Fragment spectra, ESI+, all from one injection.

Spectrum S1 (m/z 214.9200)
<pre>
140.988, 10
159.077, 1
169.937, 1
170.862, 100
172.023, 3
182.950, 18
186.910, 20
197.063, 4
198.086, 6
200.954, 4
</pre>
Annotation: Likely inorganic or metal-containing ion. Observed at 1.6 min.

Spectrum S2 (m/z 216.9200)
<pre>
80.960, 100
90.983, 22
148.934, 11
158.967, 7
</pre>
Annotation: Likely inorganic or metal-containing ion. This scan alone may not settle the call. Observed at 1.7 min.

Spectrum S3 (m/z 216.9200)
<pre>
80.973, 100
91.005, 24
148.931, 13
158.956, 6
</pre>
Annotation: Likely inorganic or metal-containing ion. Observed at 1.8 min.

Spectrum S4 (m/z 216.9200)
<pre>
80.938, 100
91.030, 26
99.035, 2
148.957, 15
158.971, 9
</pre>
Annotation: Likely inorganic or metal-containing ion. Observed at 1.8 min.

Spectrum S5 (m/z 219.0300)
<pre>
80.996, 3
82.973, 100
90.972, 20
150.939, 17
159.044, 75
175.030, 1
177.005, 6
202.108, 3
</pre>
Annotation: Likely inorganic or metal-containing ion. This scan alone may not settle the call. Observed at 1.8 min.

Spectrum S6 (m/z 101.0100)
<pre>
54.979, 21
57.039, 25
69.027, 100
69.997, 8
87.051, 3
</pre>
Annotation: Likely inorganic or metal-containing ion. This scan alone may not settle the call. Observed at 1.6 min.

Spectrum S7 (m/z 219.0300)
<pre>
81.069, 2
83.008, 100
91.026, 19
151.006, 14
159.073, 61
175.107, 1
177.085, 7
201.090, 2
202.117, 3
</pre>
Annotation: Likely inorganic or metal-containing ion. This scan alone may not settle the call. Observed at 1.8 min.

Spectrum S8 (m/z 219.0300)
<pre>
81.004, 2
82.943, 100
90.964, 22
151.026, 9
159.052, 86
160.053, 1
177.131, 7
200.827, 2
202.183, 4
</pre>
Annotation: Likely inorganic or metal-containing ion. Observed at 1.8 min.

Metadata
Mass spectrometer: LTQ Orbitrap Velos (Thermo Scientific)
Run type: pooled QC
Data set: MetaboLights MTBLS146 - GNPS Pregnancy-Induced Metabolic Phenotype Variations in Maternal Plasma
Tags: Homo sapiens
MassIVE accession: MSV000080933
